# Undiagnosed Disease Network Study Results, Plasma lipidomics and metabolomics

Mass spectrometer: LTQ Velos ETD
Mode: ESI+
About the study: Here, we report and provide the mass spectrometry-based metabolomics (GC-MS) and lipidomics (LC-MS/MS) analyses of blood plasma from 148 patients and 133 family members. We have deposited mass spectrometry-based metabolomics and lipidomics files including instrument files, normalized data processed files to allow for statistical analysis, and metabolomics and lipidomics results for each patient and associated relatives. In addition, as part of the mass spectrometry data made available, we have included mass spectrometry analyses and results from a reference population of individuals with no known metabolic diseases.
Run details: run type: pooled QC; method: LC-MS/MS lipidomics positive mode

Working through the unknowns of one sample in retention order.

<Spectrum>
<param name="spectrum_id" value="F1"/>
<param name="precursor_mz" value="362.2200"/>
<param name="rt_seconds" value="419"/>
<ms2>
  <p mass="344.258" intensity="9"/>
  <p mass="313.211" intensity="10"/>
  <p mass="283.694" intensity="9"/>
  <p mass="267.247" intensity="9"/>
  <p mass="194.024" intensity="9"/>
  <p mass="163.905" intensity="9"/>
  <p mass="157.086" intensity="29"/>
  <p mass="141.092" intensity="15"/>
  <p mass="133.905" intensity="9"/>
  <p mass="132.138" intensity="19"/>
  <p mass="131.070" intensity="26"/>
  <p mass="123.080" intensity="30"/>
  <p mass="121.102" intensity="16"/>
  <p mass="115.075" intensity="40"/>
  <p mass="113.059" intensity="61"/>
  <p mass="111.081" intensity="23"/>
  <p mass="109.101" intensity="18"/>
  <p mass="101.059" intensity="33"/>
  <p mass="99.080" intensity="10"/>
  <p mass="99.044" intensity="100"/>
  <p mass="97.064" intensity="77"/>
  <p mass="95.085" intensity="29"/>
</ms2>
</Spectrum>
Fragments with one fitting formula: 157.086 C8H13O3+, 132.138 C7H18NO+, 131.070 C6H11O3+, 123.080 C8H11O+, 115.075 C6H11O2+, 113.059 C6H9O2+, 111.081 C7H11O+, 109.101 C8H13+, 101.059 C5H9O2+, 99.044 C5H7O2+, 97.064 C6H9O+, 95.085 C7H11+. Formula: undetermined. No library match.

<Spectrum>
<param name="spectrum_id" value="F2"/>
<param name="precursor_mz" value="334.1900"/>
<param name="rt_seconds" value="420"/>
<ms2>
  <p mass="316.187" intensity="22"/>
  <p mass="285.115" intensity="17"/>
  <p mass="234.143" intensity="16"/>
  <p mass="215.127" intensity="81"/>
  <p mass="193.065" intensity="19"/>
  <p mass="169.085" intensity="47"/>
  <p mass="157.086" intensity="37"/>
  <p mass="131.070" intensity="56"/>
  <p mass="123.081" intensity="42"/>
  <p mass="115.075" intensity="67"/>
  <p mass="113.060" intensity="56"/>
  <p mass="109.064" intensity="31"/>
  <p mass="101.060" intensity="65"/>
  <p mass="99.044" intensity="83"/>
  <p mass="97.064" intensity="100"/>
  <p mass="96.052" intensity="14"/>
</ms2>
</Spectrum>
Fragments with one fitting formula: 157.086 C8H13O3+, 131.070 C6H11O3+, 123.081 C8H11O+, 115.075 C6H11O2+, 113.060 C6H9O2+, 101.060 C5H9O2+. Formula: undetermined. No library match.

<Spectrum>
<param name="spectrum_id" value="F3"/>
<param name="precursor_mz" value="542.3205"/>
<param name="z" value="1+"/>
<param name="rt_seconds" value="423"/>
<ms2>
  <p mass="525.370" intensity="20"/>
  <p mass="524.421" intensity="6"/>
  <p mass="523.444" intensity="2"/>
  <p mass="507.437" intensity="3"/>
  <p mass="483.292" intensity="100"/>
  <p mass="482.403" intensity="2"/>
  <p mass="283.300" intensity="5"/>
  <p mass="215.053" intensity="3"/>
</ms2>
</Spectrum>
Ion formula C26H50NNaO7P+; adduct and structure open. A better scan would help confirm this. Much of the strong signal is not assigned to this ion.

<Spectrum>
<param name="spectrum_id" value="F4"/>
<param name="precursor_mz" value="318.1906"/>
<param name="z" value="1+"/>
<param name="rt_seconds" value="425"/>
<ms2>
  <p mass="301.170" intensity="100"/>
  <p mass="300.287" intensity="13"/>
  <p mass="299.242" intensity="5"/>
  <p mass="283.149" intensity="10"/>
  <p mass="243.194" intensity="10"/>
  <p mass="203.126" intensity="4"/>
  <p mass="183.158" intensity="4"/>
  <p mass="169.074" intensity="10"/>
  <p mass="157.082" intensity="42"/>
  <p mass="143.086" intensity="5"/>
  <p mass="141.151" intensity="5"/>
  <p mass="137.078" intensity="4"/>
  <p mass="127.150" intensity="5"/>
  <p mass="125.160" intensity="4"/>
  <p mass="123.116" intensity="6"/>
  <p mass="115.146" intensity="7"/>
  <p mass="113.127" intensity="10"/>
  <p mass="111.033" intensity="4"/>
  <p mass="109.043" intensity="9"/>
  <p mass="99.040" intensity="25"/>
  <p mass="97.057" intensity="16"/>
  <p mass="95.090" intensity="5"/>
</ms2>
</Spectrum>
Ion formula C15H28NO6+; adduct and structure open. A better scan would help confirm this. Much of the strong signal is not assigned to this ion.

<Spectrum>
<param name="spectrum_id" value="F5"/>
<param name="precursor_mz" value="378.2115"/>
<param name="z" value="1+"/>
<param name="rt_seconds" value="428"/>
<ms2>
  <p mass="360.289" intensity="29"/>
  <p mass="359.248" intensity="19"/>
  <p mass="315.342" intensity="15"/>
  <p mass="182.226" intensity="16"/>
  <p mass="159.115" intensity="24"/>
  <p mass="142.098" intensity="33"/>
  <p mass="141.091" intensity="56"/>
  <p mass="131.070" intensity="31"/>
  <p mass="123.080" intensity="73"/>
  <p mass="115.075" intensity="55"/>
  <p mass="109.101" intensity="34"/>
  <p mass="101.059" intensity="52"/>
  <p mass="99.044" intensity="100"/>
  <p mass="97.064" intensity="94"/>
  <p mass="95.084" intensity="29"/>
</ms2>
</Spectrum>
Best ion formula, uncertain: C17H32NO8+. A better scan would help confirm this.
Peak formulas, by exact mass: 141.091 C8H13O2+; 131.070 C6H11O3+; 123.080 C8H11O+; 115.075 C6H11O2+; 109.101 C8H13+; 101.059 C5H9O2+; 99.044 C5H7O2+; 97.064 C6H9O+; 95.084 C7H11+

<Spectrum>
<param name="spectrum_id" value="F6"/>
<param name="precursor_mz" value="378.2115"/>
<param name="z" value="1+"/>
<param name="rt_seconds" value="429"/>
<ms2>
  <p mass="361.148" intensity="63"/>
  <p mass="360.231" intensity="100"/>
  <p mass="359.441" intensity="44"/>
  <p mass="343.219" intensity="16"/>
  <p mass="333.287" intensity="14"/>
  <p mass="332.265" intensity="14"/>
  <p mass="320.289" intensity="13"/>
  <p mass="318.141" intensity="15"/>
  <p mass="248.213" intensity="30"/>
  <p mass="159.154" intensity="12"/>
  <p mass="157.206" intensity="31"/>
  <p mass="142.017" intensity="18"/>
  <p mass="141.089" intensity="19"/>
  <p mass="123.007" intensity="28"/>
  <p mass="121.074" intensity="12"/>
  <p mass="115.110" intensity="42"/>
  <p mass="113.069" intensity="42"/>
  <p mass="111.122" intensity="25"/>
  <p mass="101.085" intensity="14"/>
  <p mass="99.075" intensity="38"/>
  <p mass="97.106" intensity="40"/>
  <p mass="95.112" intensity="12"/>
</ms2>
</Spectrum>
Best ion formula, uncertain: C17H32NO8+. A better scan would help confirm this. Much of the strong signal is not assigned to this ion.

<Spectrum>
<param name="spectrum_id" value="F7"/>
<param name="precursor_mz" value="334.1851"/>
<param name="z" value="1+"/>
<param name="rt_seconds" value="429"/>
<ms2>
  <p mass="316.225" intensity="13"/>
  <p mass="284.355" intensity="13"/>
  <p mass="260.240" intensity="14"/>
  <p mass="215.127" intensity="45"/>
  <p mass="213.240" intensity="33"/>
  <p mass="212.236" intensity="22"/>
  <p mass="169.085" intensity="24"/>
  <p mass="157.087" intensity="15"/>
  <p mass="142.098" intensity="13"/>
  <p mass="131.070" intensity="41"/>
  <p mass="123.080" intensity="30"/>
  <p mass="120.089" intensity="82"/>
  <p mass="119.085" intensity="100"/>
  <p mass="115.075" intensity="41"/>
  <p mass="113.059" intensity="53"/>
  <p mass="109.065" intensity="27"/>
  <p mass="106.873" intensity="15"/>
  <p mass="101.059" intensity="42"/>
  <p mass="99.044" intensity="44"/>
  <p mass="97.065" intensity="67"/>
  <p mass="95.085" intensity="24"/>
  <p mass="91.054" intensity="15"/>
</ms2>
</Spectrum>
Likely formula C15H24O7 ([M+NH4]+, ion C15H28NO7+). A better scan would help confirm this.
Peak formulas, by exact mass: 215.127 C11H19O4+ (loss of C4H9NO3); 169.085 C9H13O3+ (loss of C6H15NO4); 131.070 C6H11O3+; 123.080 C8H11O+; 119.085 C9H11+; 115.075 C6H11O2+; 113.059 C6H9O2+; 109.065 C7H9O+; 101.059 C5H9O2+; 99.044 C5H7O2+; 97.065 C6H9O+; 95.085 C7H11+; 91.054 C7H7+

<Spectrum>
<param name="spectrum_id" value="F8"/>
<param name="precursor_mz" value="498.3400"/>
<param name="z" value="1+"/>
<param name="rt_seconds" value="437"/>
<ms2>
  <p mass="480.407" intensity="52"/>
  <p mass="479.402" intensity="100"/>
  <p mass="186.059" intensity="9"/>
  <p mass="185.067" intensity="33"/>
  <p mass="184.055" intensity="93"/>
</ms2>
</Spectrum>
Best ion formula, uncertain: C27H48NO7+. A better scan would help confirm this. Much of the strong signal is not assigned to this ion.

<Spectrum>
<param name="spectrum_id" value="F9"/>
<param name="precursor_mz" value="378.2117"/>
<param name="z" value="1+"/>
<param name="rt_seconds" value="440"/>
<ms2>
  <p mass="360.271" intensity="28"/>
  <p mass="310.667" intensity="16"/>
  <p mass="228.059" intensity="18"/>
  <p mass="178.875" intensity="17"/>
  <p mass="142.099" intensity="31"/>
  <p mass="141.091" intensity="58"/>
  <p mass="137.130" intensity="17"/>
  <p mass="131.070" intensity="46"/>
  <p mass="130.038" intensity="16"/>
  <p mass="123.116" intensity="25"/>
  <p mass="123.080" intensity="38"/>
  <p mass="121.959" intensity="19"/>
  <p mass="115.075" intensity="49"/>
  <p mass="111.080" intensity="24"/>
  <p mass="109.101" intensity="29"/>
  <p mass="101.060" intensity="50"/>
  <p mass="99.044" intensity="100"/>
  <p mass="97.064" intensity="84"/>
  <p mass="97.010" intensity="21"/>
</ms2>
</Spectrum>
Best ion formula, uncertain: C17H32NO8+. The call may need more than this one scan.
Peak formulas, by exact mass: 141.091 C8H13O2+; 131.070 C6H11O3+; 123.116 C9H15+; 123.080 C8H11O+; 115.075 C6H11O2+; 111.080 C7H11O+; 109.101 C8H13+; 101.060 C5H9O2+; 99.044 C5H7O2+; 97.064 C6H9O+

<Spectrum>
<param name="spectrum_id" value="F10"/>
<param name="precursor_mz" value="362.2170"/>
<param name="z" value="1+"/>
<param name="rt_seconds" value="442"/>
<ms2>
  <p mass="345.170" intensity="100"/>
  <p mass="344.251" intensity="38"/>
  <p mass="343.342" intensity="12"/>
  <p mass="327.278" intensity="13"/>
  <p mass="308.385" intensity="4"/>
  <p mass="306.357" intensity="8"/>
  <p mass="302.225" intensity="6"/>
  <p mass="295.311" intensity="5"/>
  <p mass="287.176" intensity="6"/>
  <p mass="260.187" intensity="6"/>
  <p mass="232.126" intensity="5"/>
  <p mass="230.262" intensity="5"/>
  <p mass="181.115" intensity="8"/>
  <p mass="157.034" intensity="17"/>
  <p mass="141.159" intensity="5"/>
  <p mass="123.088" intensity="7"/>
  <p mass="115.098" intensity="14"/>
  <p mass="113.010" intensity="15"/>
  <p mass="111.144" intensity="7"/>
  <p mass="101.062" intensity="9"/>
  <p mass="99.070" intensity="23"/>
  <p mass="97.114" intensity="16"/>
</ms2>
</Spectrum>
Ion formula C17H32NO7+; adduct and structure open. A better scan would help confirm this.

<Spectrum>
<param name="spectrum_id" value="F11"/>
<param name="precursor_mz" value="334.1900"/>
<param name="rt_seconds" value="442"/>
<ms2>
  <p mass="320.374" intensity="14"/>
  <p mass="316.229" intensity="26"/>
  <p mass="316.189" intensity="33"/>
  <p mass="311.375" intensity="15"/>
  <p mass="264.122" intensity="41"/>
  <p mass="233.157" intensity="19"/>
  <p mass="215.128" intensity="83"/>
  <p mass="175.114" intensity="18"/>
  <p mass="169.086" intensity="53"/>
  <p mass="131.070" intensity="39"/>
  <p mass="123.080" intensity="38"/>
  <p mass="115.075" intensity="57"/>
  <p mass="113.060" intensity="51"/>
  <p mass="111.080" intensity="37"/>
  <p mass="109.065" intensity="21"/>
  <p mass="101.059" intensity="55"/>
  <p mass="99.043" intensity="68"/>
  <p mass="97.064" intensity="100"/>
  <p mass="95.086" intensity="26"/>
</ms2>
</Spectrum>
Fragments with one fitting formula: 131.070 C6H11O3+, 123.080 C8H11O+, 115.075 C6H11O2+, 113.060 C6H9O2+, 109.065 C7H9O+, 95.086 C7H11+. Formula: undetermined. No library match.

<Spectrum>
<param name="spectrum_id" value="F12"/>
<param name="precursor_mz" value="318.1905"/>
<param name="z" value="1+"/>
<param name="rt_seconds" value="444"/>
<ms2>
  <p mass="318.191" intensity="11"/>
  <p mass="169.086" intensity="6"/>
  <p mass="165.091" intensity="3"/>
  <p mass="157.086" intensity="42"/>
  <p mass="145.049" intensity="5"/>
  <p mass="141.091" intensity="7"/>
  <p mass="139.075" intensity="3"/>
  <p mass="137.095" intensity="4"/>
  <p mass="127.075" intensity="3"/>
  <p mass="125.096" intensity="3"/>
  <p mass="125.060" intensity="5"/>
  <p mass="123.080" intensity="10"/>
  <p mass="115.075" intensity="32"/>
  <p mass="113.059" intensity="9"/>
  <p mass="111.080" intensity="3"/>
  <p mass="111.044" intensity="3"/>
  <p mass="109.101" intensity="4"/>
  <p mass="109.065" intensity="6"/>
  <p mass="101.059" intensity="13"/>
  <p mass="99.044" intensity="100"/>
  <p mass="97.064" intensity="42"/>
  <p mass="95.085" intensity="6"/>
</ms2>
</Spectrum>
Likely formula C15H24O6 ([M+NH4]+, ion C15H28NO6+).
Peak formulas, by exact mass: 318.191 precursor; 169.086 C9H13O3+ (loss of C6H15NO3); 157.086 C8H13O3+ (loss of C7H15NO3); 145.049 C6H9O4+ (loss of C9H19NO2); 141.091 C8H13O2+ (loss of C7H15NO4); 137.095 C9H13O+ (loss of C6H15NO5); 125.060 C7H9O2+ (loss of C8H19NO4); 123.080 C8H11O+ (loss of C7H17NO5); 115.075 C6H11O2+; 113.059 C6H9O2+; 109.065 C7H9O+; 101.059 C5H9O2+; 99.044 C5H7O2+; 97.064 C6H9O+; 95.085 C7H11+
Structure candidates for C15H24O6 [M+NH4]+, most likely first: CC=COC1C(C2COC(C)(C)O2)OC2OC(C)(C)OC21 0.11; something else 0.89

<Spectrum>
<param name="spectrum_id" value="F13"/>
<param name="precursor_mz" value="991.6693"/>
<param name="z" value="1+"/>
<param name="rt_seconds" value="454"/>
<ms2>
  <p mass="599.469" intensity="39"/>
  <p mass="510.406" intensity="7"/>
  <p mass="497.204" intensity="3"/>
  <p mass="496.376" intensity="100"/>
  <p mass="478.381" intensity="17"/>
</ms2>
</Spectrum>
Ion formula C48H101N2O14P2+; adduct and structure open. A better scan would help confirm this.
Peak formulas, by exact mass: 599.469 C30H69N2O5P2+; 510.406 C30H57NO3P+

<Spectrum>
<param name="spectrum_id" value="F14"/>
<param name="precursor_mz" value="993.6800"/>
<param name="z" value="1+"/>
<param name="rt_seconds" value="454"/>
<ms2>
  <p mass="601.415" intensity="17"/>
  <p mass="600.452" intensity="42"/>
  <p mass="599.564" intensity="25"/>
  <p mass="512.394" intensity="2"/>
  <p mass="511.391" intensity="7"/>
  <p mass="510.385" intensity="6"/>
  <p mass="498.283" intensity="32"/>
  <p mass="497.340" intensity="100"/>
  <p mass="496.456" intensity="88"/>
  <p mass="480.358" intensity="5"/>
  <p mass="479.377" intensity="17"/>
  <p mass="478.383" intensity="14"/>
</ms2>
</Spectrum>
Best ion formula, uncertain: C48H101N2O14P2+. What was isolated is the M+2 isotope of that ion.

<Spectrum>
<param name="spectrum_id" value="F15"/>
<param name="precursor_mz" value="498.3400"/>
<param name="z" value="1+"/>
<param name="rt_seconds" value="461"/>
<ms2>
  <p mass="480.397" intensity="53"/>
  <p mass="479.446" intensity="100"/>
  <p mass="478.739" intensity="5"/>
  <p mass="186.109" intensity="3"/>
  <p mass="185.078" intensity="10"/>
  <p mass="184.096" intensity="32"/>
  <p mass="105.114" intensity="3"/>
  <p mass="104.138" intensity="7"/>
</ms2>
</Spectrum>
Best ion formula, uncertain: C27H48NO7+. A better scan would help confirm this. Much of the strong signal is not assigned to this ion.

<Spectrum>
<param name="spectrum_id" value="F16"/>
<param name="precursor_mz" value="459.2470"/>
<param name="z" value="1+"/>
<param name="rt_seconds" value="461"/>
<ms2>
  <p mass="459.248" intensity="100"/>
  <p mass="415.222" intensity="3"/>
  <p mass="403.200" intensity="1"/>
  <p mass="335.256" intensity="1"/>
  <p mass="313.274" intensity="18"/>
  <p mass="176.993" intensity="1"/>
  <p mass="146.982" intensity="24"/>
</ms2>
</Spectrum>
[M+Na]+ of C21H41O7P; a weak lead is C=COP(=O)(O)OCC(O)COC(=O)CCCCCCCCCCCCCCC or something close to it.
Peak formulas, by exact mass: 459.248 precursor; 313.274 C19H37O3+ (loss of C2H4NaO4P); 146.982 C2H5NaO4P+
Structure candidates for C21H41O7P [M+Na]+, most likely first: C=COP(=O)(O)OCC(O)COC(=O)CCCCCCCCCCCCCCC 0.25; CCCCCCCCCCCCCCCC(=O)OCC(O)COP1(=O)OCCO1 (in silico) 0.10; something else 0.65

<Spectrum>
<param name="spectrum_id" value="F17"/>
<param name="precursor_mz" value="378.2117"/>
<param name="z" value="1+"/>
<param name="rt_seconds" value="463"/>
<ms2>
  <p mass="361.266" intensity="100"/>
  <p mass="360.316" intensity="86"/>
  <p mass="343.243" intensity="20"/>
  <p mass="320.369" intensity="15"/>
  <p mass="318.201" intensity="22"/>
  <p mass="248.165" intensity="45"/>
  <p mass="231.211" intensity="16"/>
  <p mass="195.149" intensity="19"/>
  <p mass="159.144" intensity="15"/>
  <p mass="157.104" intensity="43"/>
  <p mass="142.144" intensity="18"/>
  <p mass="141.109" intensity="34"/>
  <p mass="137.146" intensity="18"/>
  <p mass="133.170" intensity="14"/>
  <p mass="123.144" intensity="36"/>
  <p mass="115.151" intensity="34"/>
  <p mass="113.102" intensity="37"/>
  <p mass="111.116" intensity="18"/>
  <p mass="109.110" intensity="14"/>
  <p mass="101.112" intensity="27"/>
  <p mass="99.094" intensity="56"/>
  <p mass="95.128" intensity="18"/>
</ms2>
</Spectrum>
Fragments with one fitting formula: 111.116 C8H15+. Formula: undetermined. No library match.

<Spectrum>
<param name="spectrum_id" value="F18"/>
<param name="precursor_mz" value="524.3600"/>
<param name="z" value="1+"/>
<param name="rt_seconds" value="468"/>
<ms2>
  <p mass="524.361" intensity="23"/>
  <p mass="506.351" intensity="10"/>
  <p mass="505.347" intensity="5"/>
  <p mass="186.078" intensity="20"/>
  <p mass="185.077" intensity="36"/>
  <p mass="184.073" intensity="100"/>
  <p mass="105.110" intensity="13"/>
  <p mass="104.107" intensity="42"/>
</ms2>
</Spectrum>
Ion formula C26H53NO7P+; adduct and structure open. What was isolated is the M+2 isotope of that ion.

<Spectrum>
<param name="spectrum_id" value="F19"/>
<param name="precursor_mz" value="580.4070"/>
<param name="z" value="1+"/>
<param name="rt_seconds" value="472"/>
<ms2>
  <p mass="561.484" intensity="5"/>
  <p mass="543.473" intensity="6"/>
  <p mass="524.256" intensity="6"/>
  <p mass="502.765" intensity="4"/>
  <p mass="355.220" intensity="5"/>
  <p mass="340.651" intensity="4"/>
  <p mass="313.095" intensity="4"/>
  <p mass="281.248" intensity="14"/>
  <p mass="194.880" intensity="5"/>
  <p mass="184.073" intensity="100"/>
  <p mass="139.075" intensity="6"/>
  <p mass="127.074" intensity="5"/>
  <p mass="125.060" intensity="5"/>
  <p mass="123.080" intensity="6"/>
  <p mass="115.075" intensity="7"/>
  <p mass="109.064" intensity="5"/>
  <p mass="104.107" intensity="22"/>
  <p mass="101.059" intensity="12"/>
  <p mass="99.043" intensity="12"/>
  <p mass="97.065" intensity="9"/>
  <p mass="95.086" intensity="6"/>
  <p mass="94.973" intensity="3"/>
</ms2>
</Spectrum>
Best ion formula, uncertain: C28H59N3O7P+. A better scan would help confirm this.
Peak formulas, by exact mass: 281.248 C18H33O2+; 184.073 C5H15NO4P+; 139.075 C8H11O2+; 125.060 C7H9O2+; 123.080 C8H11O+; 115.075 C6H11O2+; 109.064 C7H9O+; 104.107 C5H14NO+; 101.059 C5H9O2+; 99.043 C5H7O2+; 97.065 C6H9O+; 95.086 C7H11+

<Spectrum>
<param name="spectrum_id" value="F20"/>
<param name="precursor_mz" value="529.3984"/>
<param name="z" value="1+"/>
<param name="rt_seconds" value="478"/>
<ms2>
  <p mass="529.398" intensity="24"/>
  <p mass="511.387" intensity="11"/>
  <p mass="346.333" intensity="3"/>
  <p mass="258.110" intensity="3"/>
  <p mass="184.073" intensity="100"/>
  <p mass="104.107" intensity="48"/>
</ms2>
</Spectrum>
Neutral losses: H2O to 511.387. Formula candidates: C32H53N2O4+ (score 0.83, explains 89%); C25H58N2O7P+ (score 0.15, explains 100%). The first would be C32H52N2O4 as [M+H]+. Under C32H53N2O4+: fragment formulas: 511.387 C32H51N2O3+, 104.107 C5H14NO+. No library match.

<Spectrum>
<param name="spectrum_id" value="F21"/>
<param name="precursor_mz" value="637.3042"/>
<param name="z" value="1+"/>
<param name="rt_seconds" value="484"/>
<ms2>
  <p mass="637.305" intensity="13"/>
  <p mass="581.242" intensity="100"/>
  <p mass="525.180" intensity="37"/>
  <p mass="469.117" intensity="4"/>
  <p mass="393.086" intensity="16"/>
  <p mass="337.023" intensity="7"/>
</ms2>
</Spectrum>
Best ion formula, uncertain: C33H51O8P2+. Another ion of the same compound would help confirm this.
Peak formulas, by exact mass: 637.305 precursor; 581.242 C29H43O8P2+ (loss of C4H8); 525.180 C25H35O8P2+ (loss of C8H16); 469.117 C21H27O8P2+ (loss of C12H24); 393.086 C15H23O8P2+; 337.023 C11H15O8P2+

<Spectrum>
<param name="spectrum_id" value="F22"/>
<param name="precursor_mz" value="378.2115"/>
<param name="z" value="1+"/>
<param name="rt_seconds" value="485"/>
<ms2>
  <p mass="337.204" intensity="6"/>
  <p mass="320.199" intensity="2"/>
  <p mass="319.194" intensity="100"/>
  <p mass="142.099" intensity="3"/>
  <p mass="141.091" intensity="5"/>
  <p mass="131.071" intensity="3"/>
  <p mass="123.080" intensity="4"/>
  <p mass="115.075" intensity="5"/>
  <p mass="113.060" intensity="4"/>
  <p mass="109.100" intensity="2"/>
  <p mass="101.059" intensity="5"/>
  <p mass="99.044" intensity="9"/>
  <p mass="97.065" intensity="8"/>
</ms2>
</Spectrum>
Fragments with one fitting formula: 141.091 C8H13O2+, 99.044 C5H7O2+, 97.065 C6H9O+. Formula: undetermined. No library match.
